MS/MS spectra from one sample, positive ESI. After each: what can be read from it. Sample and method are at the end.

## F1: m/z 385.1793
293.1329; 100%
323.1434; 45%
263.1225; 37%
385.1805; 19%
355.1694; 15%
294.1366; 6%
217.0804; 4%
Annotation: [M+Na]+ of C13H26N6O6; best candidate, uncertain: COCN(CO)c1nc(N(CO)COC)nc(N(COC)COC)n1. Estimated probability 0.51. Elutes at 450 s.
Ranked candidates for C13H26N6O6 [M+Na]+: COCN(CO)c1nc(N(CO)COC)nc(N(COC)COC)n1: 51%; COCN(COC)c1nc(N(CO)CO)nc(N(COC)COC)n1: 10%; not listed: 39%
Fragment ions: 385.1805: precursor; 355.1694: C12H24N6NaO5+ (CH2O lost); 323.1434: C11H20N6NaO4+ (C2H6O2 lost); 293.1329: C10H18N6NaO3+ (C3H8O3 lost)

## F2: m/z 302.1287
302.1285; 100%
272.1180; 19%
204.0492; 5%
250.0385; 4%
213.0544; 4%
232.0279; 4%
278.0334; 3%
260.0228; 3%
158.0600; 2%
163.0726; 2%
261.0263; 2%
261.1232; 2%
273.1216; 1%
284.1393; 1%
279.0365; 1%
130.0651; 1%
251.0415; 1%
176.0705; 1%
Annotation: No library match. Formula: undetermined. Precursor loses CH2O to 272.1180. Low-mass fragments fit 130.0651 C9H8N+. Elutes at 455 s.

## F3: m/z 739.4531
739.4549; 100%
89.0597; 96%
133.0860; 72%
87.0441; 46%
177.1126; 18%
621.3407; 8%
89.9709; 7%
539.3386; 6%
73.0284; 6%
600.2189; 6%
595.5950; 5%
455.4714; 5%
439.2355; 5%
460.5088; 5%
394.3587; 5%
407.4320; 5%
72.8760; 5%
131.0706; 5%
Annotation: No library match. Formula: undetermined. Low-mass fragments fit 133.0860 C6H13O3+, 89.0597 C4H9O2+, 87.0441 C4H7O2+, 73.0284 C3H5O2+. Commonly read as 133.0860 (polyethylene glycol unit), 89.0597 (polyethylene glycol unit), though other structures fit. Elutes at 459 s.

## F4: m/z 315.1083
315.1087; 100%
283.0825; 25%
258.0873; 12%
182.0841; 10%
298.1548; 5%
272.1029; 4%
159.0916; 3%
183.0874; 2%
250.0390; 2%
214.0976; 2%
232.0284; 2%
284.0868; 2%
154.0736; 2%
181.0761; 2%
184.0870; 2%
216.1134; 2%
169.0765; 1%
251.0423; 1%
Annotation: Likely formula C15H14N4O4 ([M+H]+, ion C15H15N4O4+). Estimated probability 0.88. Elutes at 459 s.
Fragment ions: 315.1087: precursor; 283.0825: C14H11N4O3+ (CH4O lost); 272.1029: C14H14N3O3+ (HNCO lost); 258.0873: C13H12N3O3+ (C2H3NO lost); 216.1134: C12H14N3O+ (C3HNO3 lost); 214.0976: C12H12N3O+; 182.0841: C12H10N2+•; 181.0761: C12H9N2+; 169.0765: C11H9N2+; 159.0916: C10H11N2+

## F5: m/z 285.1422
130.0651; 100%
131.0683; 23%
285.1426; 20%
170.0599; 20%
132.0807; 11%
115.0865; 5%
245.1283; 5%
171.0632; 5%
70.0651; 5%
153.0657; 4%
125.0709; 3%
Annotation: cyclo(L-Trp-L-Pro), O=C1NC(Cc2c[nH]c3ccccc23)C(=O)N2CCCC12 or a close isomer (C16H17N3O2, [M+H]+). Likely class: Carboxylic acids and derivatives. What was isolated is the M+1 isotope of that ion. Estimated probability 0.91. Elutes at 461 s.

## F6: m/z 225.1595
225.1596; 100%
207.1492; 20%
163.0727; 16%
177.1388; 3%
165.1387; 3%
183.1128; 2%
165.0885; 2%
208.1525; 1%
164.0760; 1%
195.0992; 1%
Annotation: Likely formula C12H20N2O2 ([M+H]+, ion C12H21N2O2+). Estimated probability 0.89. Elutes at 462 s.
Fragment ions: 225.1596: precursor; 207.1492: C12H19N2O+ (H2O lost); 183.1128: C9H15N2O2+ (C3H6 lost); 177.1388: C11H17N2+ (CH4O2 lost); 165.1387: C10H17N2+ (C2H4O2 lost)

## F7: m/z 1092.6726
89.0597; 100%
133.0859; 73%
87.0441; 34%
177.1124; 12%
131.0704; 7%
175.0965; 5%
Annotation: [M+NH4]+ of C48H98O25, probably OCCOCCOCCOCCOCCOCCOCCOCCOCCOCCOCCOCCOCCOCCOCCOCCOCCOCCOCCOCCOCCOCCOCCOCCO. Estimated probability 0.71. Elutes at 463 s.
Ranked candidates for C48H98O25 [M+NH4]+: OCCOCCOCCOCCOCCOCCOCCOCCOCCOCCOCCOCCOCCOCCOCCOCCOCCOCCOCCOCCOCCOCCOCCOCCO: 71%; not listed: 29%
Fragment ions: 177.1124: C8H17O4+ from *CCOCCOCCOCCO; 175.0965: C8H15O4+; 133.0859: C6H13O3+ from *CCOCCOCCO; 131.0704: C6H11O3+; 89.0597: C4H9O2+ from *CCOCCO; 87.0441: C4H7O2+

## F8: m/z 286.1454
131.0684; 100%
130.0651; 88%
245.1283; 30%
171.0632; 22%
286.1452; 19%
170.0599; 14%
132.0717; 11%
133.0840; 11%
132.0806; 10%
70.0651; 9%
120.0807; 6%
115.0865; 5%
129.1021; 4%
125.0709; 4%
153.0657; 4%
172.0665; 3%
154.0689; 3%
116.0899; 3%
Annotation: Ion formula probably C17H20NO3+. Elutes at 468 s.

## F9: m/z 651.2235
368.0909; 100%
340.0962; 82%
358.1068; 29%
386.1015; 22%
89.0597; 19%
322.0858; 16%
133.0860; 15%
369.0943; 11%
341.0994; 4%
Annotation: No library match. Formula: undetermined. Low-mass fragments fit 133.0860 C6H13O3+, 89.0597 C4H9O2+. Commonly read as 89.0597 (polyethylene glycol unit), though other structures fit. Elutes at 468 s.

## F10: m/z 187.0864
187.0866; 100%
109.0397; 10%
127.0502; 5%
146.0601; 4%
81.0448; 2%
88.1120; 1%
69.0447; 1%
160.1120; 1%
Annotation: Ion formula probably C11H11N2O+. Another ion of the same compound would help confirm this. Estimated probability 0.73. Elutes at 472 s.
Fragment ions: 187.0866: precursor; 146.0601: C9H8NO+ (C2H3N lost); 109.0397: C5H5N2O+ (C6H6 lost); 81.0448: C4H5N2+; 69.0447: C3H5N2+

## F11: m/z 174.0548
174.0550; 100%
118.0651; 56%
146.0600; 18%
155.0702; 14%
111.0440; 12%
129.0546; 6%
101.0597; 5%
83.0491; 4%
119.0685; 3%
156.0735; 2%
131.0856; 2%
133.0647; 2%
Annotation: Likely formula C10H7NO2 ([M+H]+, ion C10H8NO2+). Estimated probability 0.86. Elutes at 474 s.
Fragment ions: 174.0550: precursor; 146.0600: C9H8NO+ (CO lost); 118.0651: C8H8N+ (C2O2 lost)

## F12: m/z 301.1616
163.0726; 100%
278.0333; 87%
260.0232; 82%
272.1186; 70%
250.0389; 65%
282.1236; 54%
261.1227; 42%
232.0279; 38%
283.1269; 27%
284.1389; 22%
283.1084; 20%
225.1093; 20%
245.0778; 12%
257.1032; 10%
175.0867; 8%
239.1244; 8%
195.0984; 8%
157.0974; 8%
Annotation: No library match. Formula: undetermined. Elutes at 474 s.

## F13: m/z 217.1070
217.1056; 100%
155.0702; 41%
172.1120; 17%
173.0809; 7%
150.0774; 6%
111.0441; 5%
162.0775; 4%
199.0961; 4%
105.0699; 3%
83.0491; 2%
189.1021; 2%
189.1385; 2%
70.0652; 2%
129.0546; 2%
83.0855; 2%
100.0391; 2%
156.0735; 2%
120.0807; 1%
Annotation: Likely formula C10H16O5 ([M+H]+, ion C10H17O5+). A better scan would help confirm this. Estimated probability 0.79. Elutes at 475 s.
Ranked candidates: Lactone G (AA-DEG), O=C1CCCCC(=O)OCCOCCO1 as [M+H]+: 27%; bis(2-hydroxyethyl) hexanedioate, O=C(CCCCC(=O)OCCO)OCCO as [M+H-H2O]+: 16%; not listed: 57%
Fragment ions: 217.1056: precursor; 199.0961: C10H15O4+ (H2O lost); 173.0809: C8H13O4+ (C2H4O lost); 155.0702: C8H11O3+ (C2H6O2 lost); 129.0546: C6H9O3+ (C4H8O2 lost); 111.0441: C6H7O2+; 105.0699: C8H9+; 83.0855: C6H11+; 83.0491: C5H7O+

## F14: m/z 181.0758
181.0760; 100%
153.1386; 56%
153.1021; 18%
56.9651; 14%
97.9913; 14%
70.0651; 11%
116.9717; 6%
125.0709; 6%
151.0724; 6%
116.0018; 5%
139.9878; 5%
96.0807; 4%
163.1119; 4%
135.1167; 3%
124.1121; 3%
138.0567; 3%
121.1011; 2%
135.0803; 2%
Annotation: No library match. Formula: undetermined. Low-mass fragments fit 70.0651 C4H8N+. Commonly read as 70.0651 (proline immonium), though other structures fit. Elutes at 475 s.

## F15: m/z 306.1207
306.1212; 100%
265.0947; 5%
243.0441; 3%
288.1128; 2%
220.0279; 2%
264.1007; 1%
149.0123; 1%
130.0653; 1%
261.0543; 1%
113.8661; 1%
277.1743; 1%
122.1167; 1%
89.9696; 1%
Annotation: The ion is C16H17N3NaO2+. Another ion of the same compound would help confirm this. Elutes at 477 s.

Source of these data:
Source: Micromonospora chokoriensis
Acquired on: Q Exactive
Study design: Micromonospora chokoriensis strains were grown on A1 agar and extracted to look for desferrioxamine and ferrioxamine siderophores.
Extract: Bligh and Dyer extraction, lower layer, methanol reconstituted
Medium: A1 agar
Method: Q Exactive
Dataset: Micromonospora DesFerrioxamines
Keywords: Micromonospora, Desferrioxamine, Ferrioxamine
